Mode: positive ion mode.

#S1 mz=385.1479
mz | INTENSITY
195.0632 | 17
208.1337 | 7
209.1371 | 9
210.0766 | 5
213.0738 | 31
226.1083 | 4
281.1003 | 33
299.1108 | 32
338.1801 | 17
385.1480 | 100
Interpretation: Ion C16H26NaO9+, likely [M+Na]+ of C16H26O9; structure open. A better scan would help confirm this. Eluted at 245 s.
Peak assignments: 385.1480 = C16H26NaO9+ precursor; 299.1108 = C12H20NaO7+ (C4H6O2 lost); 281.1003 = C12H18NaO6+; 213.0738 = C8H14NaO5+; 195.0632 = C8H12NaO4+
Structure candidates for C16H26O9 [M+Na]+, most likely first: CC(O)CC(=O)OC(C)CC(=O)OC(C)CC(=O)OC(C)CC(=O)O (0.37); CC(=O)CC(=O)OCC(CCOC(=O)CC(C)O)OC(=O)CC(C)O (0.03); none of these (0.60)

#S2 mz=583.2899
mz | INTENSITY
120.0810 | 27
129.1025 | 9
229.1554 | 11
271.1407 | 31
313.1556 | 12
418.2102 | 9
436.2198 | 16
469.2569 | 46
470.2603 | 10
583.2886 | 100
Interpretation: Ion C29H39N6O7+, likely [M+H]+ of C29H38N6O7; structure open. Eluted at 215 s.
Peak assignments: 583.2886 = C29H39N6O7+ precursor; 469.2569 = C24H33N6O4+; 436.2198 = C20H30N5O6+; 313.1556 = C18H21N2O3+; 271.1407 = C11H19N4O4+; 229.1554 = C11H21N2O3+

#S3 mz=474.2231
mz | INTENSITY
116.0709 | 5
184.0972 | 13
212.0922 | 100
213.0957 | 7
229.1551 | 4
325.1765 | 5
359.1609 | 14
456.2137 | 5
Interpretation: Tentative formulas, best first: C24H32N3O7+, score 0.65. If right, neutral C24H31N3O7, [M+H]+. Under C24H32N3O7+: fragment formulas: 456.2137 C24H30N3O6+, 359.1609 C19H23N2O5+, 325.1765 C16H25N2O5+, 229.1551 C11H21N2O3+, 212.0922 C10H14NO4+, 184.0972 C9H14NO3+, 116.0709 C5H10NO2+. Eluted at 225 s.

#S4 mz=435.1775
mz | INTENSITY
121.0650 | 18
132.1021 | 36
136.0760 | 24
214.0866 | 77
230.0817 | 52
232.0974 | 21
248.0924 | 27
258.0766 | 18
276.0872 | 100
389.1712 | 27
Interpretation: Ion C21H27N2O8+, likely [M+H]+ of C21H26N2O8; structure open. Eluted at 232 s.
Peak assignments: 389.1712 = C20H25N2O6+ (CH2O2 lost); 276.0872 = C14H14NO5+; 258.0766 = C14H12NO4+; 248.0924 = C13H14NO4+; 232.0974 = C13H14NO3+; 230.0817 = C13H12NO3+; 214.0866 = C13H12NO2+; 136.0760 = C8H10NO+; 132.1021 = C6H14NO2+; 121.0650 = C8H9O+

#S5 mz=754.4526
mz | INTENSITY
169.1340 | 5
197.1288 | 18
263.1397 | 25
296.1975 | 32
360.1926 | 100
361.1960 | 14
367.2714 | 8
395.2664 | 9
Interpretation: Ion C39H60N7O8+, likely [M+H]+ of C39H59N7O8; structure open. Eluted at 227 s.
Peak assignments: 395.2664 = C20H35N4O4+; 367.2714 = C19H35N4O3+; 296.1975 = C15H26N3O3+; 263.1397 = C14H19N2O3+; 197.1288 = C10H17N2O2+; 169.1340 = C9H17N2O+
Structure candidates for C39H59N7O8 [M+H]+, most likely first: CC(C)C(N)C(=O)N1CCCC1C(=O)NC(C(=O)NC(C(=O)N1CCCC1C(=O)N1CCCC1C(=O)NC(Cc1ccccc1)C(=O)O)C(C)C)C(C)C (in silico) (0.12); none of these (0.88)

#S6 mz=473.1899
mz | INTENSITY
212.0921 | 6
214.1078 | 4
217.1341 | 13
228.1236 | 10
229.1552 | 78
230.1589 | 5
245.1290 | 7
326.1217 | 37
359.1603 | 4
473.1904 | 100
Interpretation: Tentative formulas, best first: C22H30N2NaO8+, score 0.21. Eluted at 214 s.

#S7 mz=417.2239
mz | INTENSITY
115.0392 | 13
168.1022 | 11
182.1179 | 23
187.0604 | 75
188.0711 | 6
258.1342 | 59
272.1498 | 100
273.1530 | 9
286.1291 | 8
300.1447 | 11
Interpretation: Ion C19H33N2O8+, likely [M+H]+ of C19H32N2O8; structure open. Eluted at 238 s.
Peak assignments: 300.1447 = C14H22NO6+; 286.1291 = C13H20NO6+; 272.1498 = C13H22NO5+; 258.1342 = C12H20NO5+; 188.0711 = C11H10NO2+; 187.0604 = C8H11O5+; 182.1179 = C10H16NO2+; 168.1022 = C9H14NO2+; 115.0392 = C5H7O3+

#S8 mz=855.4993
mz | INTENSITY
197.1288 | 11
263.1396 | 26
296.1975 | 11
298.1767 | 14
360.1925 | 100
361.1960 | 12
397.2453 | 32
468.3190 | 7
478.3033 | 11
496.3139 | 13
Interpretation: Tentatively CC(C)C(NC(=O)C(NC(=O)C1CCCN1C(=O)C(N)C(C)O)C(C)C)C(=O)NC(C(=O)N1CCCC1C(=O)N1CCCC1C(=O)NC(Cc1ccccc1)C(=O)O)C(C)C or a related isomer (C43H66N8O10, [M+H]+). Eluted at 227 s.
Peak assignments: 296.1975 = C15H26N3O3+; 263.1396 = C14H19N2O3+; 197.1288 = C10H17N2O2+
Structure candidates for C43H66N8O10 [M+H]+, most likely first: CC(C)C(NC(=O)C(NC(=O)C1CCCN1C(=O)C(N)C(C)O)C(C)C)C(=O)NC(C(=O)N1CCCC1C(=O)N1CCCC1C(=O)NC(Cc1ccccc1)C(=O)O)C(C)C (0.63); none of these (0.37)

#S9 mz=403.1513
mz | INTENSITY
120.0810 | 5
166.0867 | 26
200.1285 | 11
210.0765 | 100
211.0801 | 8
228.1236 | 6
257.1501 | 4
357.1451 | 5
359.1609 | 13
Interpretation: Ion C20H23N2O7+, likely [M+H]+ of C20H22N2O7; structure open. Eluted at 231 s.
Peak assignments: 359.1609 = C19H23N2O5+ (CO2 lost); 357.1451 = C19H21N2O5+ (CH2O2 lost); 228.1236 = C11H18NO4+; 210.0765 = C10H12NO4+; 200.1285 = C10H18NO3+; 166.0867 = C9H12NO2+

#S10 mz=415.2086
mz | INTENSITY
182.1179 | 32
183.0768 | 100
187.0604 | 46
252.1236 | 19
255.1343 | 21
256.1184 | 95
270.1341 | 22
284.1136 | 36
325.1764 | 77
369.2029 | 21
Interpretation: Ion C19H31N2O8+, likely [M+H]+ of C19H30N2O8; structure open. Class: Carboxylic acids and derivatives. Eluted at 216 s.
Peak assignments: 369.2029 = C18H29N2O6+ (CH2O2 lost); 325.1764 = C16H25N2O5+ (C3H6O3 lost); 284.1136 = C13H18NO6+; 270.1341 = C13H20NO5+; 256.1184 = C12H18NO5+; 255.1343 = C12H19N2O4+; 252.1236 = C13H18NO4+; 187.0604 = C8H11O5+; 183.0768 = C8H11N2O3+; 182.1179 = C10H16NO2+

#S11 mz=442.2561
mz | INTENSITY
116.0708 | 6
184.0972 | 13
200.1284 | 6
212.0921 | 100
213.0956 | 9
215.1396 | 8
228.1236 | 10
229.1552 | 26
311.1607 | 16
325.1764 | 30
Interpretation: Ion C21H36N3O7+, likely [M+H]+ of C21H35N3O7; structure open. Eluted at 209 s.
Peak assignments: 325.1764 = C16H25N2O5+; 311.1607 = C15H23N2O5+; 229.1552 = C11H21N2O3+; 228.1236 = C11H18NO4+; 215.1396 = C10H19N2O3+; 212.0921 = C10H14NO4+; 200.1284 = C10H18NO3+; 184.0972 = C9H14NO3+; 116.0708 = C5H10NO2+

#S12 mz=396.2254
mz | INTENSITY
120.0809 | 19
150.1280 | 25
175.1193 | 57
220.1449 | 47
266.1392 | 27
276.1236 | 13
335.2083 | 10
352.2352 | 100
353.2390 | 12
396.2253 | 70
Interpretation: Precursor loses CO2 to 352.2352. By mass alone: 150.1280 C10H16N+. Eluted at 229 s.

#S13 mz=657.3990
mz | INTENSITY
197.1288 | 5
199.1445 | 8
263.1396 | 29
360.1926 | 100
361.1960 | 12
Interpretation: [M+H]+ of C34H52N6O7; probably CC(C)C(N)C(=O)NC(C(=O)NC(C(=O)N1CCCC1C(=O)N1CCCC1C(=O)NC(Cc1ccccc1)C(=O)O)C(C)C)C(C)C or a near isomer. Eluted at 213 s.
Peak assignments: 360.1926 = C19H26N3O4+; 263.1396 = C14H19N2O3+; 199.1445 = C10H19N2O2+; 197.1288 = C10H17N2O2+
Structure candidates for C34H52N6O7 [M+H]+, most likely first: CC(C)C(N)C(=O)NC(C(=O)NC(C(=O)N1CCCC1C(=O)N1CCCC1C(=O)NC(Cc1ccccc1)C(=O)O)C(C)C)C(C)C (0.72); none of these (0.28)

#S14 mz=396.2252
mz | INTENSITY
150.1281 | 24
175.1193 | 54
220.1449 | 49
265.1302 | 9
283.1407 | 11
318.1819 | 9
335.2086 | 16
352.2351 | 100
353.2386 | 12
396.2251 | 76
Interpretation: Precursor loses CO2 to 352.2351. By mass alone: 150.1281 C10H16N+. Eluted at 223 s.

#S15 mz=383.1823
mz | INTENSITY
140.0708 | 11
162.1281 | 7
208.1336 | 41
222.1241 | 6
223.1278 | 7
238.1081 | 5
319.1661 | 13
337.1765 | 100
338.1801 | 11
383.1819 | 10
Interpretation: Precursor loses CH2O2 to 337.1765, CH2O2 + H2O to 319.1661. Tentative formulas, best first: C18H27N2O7+, score 0.62. If right, neutral C18H26N2O7, [M+H]+. Under C18H27N2O7+: assigned ions: 337.1765 C17H25N2O5+, 319.1661 C17H23N2O4+, 238.1081 C12H16NO4+, 208.1336 C12H18NO2+, 162.1281 C11H16N+, 140.0708 C7H10NO2+. Eluted at 234 s.

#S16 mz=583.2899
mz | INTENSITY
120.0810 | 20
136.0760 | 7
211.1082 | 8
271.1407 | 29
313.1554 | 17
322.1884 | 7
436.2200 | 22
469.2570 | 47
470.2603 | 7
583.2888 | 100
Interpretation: Ion C29H39N6O7+, likely [M+H]+ of C29H38N6O7; structure open. Eluted at 221 s.
Peak assignments: 583.2888 = C29H39N6O7+ precursor; 469.2570 = C24H33N6O4+; 436.2200 = C20H30N5O6+; 322.1884 = C15H24N5O3+; 313.1554 = C18H21N2O3+; 271.1407 = C11H19N4O4+; 211.1082 = C10H15N2O3+; 136.0760 = C8H10NO+

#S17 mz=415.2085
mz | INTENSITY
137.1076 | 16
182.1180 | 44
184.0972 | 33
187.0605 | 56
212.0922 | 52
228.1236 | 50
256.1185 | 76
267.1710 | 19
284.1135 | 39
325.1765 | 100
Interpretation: Ion C19H31N2O8+, likely [M+H]+ of C19H30N2O8; structure open. Eluted at 222 s.
Peak assignments: 325.1765 = C16H25N2O5+ (C3H6O3 lost); 284.1135 = C13H18NO6+; 267.1710 = C14H23N2O3+; 256.1185 = C12H18NO5+; 228.1236 = C11H18NO4+; 212.0922 = C10H14NO4+; 187.0605 = C8H11O5+; 184.0972 = C9H14NO3+; 182.1180 = C10H16NO2+; 137.1076 = C8H13N2+

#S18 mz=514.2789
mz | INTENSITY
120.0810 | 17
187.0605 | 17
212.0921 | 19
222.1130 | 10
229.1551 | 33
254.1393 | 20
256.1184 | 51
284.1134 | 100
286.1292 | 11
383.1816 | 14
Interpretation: No annotation. Eluted at 243 s.

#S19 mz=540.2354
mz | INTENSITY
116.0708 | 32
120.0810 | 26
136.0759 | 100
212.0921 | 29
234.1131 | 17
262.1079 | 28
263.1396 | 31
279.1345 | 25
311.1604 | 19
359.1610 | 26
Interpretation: By mass alone: 136.0759 C8H10NO+, 116.0708 C5H10NO2+. Possible markers: 136.0759 (tyrosine immonium). Eluted at 238 s.

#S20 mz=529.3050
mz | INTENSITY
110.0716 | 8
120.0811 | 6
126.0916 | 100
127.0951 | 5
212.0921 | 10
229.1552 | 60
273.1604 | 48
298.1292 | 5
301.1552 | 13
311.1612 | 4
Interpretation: By mass alone: 126.0916 C7H12NO+, 110.0716 C5H8N3+. Tentative formulas, best first: C25H45N4O6S+, score 0.20. Eluted at 220 s.

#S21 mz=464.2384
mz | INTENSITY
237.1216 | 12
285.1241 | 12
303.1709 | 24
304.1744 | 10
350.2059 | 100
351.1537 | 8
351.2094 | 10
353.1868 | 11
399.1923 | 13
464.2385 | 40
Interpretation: Ion C21H35N3NaO7+, likely [M+Na]+ of C21H35N3O7; structure open. A better scan would help confirm this. Eluted at 223 s.
Peak assignments: 464.2385 = C21H35N3NaO7+ precursor; 351.1537 = C15H24N2NaO6+; 350.2059 = C16H29N3NaO4+; 303.1709 = C17H23N2O3+; 237.1216 = C10H18N2NaO3+

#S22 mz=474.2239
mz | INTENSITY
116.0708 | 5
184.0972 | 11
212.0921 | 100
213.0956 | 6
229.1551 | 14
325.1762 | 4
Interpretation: Tentative formulas, best first: C24H32N3O7+, score 0.74. If right, neutral C24H31N3O7, [M+H]+. Under C24H32N3O7+: fragment formulas: 325.1762 C16H25N2O5+, 229.1551 C11H21N2O3+, 212.0921 C10H14NO4+, 184.0972 C9H14NO3+, 116.0708 C5H10NO2+. Eluted at 230 s.

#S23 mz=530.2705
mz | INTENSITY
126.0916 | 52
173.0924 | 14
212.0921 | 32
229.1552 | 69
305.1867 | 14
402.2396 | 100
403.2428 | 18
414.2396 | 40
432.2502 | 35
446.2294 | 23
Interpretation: Tentative composition C24H40N3O10+. Another ion of the same compound would help confirm this. Eluted at 210 s.
Peak assignments: 446.2294 = C23H32N3O6+ (CH8O4 lost); 432.2502 = C23H34N3O5+ (CH6O5 lost); 414.2396 = C23H32N3O4+; 402.2396 = C22H32N3O4+; 305.1867 = C17H25N2O3+; 229.1552 = C11H21N2O3+; 212.0921 = C10H14NO4+; 173.0924 = C7H13N2O3+; 126.0916 = C7H12NO+

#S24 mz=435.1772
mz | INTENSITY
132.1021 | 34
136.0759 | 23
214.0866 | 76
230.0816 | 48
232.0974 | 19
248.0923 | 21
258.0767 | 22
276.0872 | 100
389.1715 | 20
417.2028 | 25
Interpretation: Ion C21H27N2O8+, likely [M+H]+ of C21H26N2O8; structure open. Eluted at 237 s.
Peak assignments: 389.1715 = C20H25N2O6+ (CH2O2 lost); 276.0872 = C14H14NO5+; 258.0767 = C14H12NO4+; 248.0923 = C13H14NO4+; 232.0974 = C13H14NO3+; 230.0816 = C13H12NO3+; 214.0866 = C13H12NO2+; 136.0759 = C8H10NO+; 132.1021 = C6H14NO2+

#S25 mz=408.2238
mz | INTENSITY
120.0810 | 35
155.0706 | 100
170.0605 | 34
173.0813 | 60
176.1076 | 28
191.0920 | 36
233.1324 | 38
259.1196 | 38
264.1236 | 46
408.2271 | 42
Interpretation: Tentative composition C18H34NO9+. A better scan would help confirm this. Eluted at 245 s.
Peak assignments: 408.2271 = C18H34NO9+ precursor; 259.1196 = C15H17NO3+•; 191.0920 = C8H15O5+; 176.1076 = C11H14NO+; 173.0813 = C8H13O4+; 170.0605 = C11H8NO+; 155.0706 = C8H11O3+

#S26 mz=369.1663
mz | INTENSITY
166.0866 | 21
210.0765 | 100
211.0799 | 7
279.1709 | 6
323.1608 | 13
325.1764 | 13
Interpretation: Ion C17H25N2O7+, likely [M+H]+ of C17H24N2O7; structure open. Class: Carboxylic acids and derivatives. Eluted at 224 s.
Peak assignments: 325.1764 = C16H25N2O5+ (CO2 lost); 323.1608 = C16H23N2O5+ (CH2O2 lost); 279.1709 = C15H23N2O3+ (C2H2O4 lost); 210.0765 = C10H12NO4+; 166.0866 = C9H12NO2+

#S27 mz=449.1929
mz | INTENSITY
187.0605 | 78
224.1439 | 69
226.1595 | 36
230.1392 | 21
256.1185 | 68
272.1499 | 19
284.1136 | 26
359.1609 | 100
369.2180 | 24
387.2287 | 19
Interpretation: Ion C22H29N2O8+, likely [M+H]+ of C22H28N2O8; structure open. A better scan would help confirm this. Eluted at 245 s.
Peak assignments: 359.1609 = C19H23N2O5+ (C3H6O3 lost); 284.1136 = C13H18NO6+; 272.1499 = C13H22NO5+; 256.1185 = C12H18NO5+; 230.1392 = C11H20NO4+; 226.1595 = C16H20N+; 224.1439 = C16H18N+; 187.0605 = C8H11O5+

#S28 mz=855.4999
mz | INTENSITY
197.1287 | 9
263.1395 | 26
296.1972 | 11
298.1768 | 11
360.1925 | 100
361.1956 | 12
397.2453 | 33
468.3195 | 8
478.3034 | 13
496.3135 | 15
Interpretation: Tentatively CC(C)C(NC(=O)C(NC(=O)C1CCCN1C(=O)C(N)C(C)O)C(C)C)C(=O)NC(C(=O)N1CCCC1C(=O)N1CCCC1C(=O)NC(Cc1ccccc1)C(=O)O)C(C)C or a related isomer (C43H66N8O10, [M+H]+). Eluted at 232 s.
Peak assignments: 468.3195 = C23H42N5O5+; 296.1972 = C15H26N3O3+; 263.1395 = C14H19N2O3+; 197.1287 = C10H17N2O2+
Structure candidates for C43H66N8O10 [M+H]+, most likely first: CC(C)C(NC(=O)C(NC(=O)C1CCCN1C(=O)C(N)C(C)O)C(C)C)C(=O)NC(C(=O)N1CCCC1C(=O)N1CCCC1C(=O)NC(Cc1ccccc1)C(=O)O)C(C)C (0.62); none of these (0.38)

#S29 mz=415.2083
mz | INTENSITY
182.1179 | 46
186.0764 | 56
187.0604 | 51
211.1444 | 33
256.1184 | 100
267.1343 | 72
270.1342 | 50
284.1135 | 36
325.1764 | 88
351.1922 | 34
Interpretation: Ion C19H31N2O8+, likely [M+H]+ of C19H30N2O8; structure open. Eluted at 210 s.
Peak assignments: 351.1922 = C18H27N2O5+ (CH2O2 + H2O lost); 325.1764 = C16H25N2O5+ (C3H6O3 lost); 284.1135 = C13H18NO6+; 270.1342 = C13H20NO5+; 267.1343 = C13H19N2O4+; 256.1184 = C12H18NO5+; 211.1444 = C11H19N2O2+; 187.0604 = C8H11O5+; 186.0764 = C8H12NO4+; 182.1179 = C10H16NO2+

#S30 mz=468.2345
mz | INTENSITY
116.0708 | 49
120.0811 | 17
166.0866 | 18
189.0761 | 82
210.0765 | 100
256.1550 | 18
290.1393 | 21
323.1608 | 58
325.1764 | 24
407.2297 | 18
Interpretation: Tentative composition C22H34N3O8+. A better scan would help confirm this. Eluted at 242 s.
Peak assignments: 325.1764 = C16H25N2O5+; 323.1608 = C16H23N2O5+; 290.1393 = C16H20NO4+; 256.1550 = C13H22NO4+; 210.0765 = C10H12NO4+; 189.0761 = C8H13O5+; 166.0866 = C9H12NO2+; 116.0708 = C5H10NO2+

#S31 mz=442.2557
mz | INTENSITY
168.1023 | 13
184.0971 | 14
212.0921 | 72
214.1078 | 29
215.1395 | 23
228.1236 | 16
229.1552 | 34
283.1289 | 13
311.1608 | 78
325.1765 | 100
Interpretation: Ion C21H36N3O7+, likely [M+H]+ of C21H35N3O7; structure open. Eluted at 241 s.
Peak assignments: 325.1765 = C16H25N2O5+; 311.1608 = C15H23N2O5+; 283.1289 = C13H19N2O5+; 229.1552 = C11H21N2O3+; 228.1236 = C11H18NO4+; 215.1395 = C10H19N2O3+; 214.1078 = C10H16NO4+; 212.0921 = C10H14NO4+; 184.0971 = C9H14NO3+; 168.1023 = C9H14NO2+

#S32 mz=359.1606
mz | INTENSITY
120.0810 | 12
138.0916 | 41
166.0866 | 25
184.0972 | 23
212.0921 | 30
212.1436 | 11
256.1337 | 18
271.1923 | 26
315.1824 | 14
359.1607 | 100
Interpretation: Ion C19H23N2O5+, likely [M+H]+ of C19H22N2O5; structure open. Eluted at 216 s.
Peak assignments: 359.1607 = C19H23N2O5+ precursor; 256.1337 = C16H18NO2+; 212.1436 = C15H18N+; 212.0921 = C10H14NO4+; 184.0972 = C9H14NO3+; 166.0866 = C9H12NO2+; 138.0916 = C8H12NO+

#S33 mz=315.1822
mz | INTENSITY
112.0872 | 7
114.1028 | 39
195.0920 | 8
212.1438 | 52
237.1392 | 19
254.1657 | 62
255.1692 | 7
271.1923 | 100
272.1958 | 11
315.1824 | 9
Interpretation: Precursor loses CO2 to 271.1923. By mass alone: 114.1028 C5H12N3+, 112.0872 C5H10N3+. Tentative formulas, best first: C17H23N4O2+, score 0.37. Eluted at 241 s.

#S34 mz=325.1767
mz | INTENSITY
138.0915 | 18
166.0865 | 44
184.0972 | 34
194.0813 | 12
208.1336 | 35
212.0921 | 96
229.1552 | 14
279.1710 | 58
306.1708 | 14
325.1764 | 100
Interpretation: Tentative composition C16H25N2O5+. Eluted at 235 s.
Peak assignments: 325.1764 = C16H25N2O5+ precursor; 279.1710 = C15H23N2O3+ (CH2O2 lost); 229.1552 = C11H21N2O3+ (C5H4O2 lost); 212.0921 = C10H14NO4+; 208.1336 = C12H18NO2+; 194.0813 = C10H12NO3+; 184.0972 = C9H14NO3+; 166.0865 = C9H12NO2+; 138.0915 = C8H12NO+

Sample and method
Source: Bacillus sp. YR335
MS platform: Q Exactive
Extract: methanol-water (1:1)
Material: culture supernatant
Strain: Bacillus sp. YR335
Medium: R2A
Method: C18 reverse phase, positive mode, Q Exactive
Dataset: Populus trees 153 microbial isolates
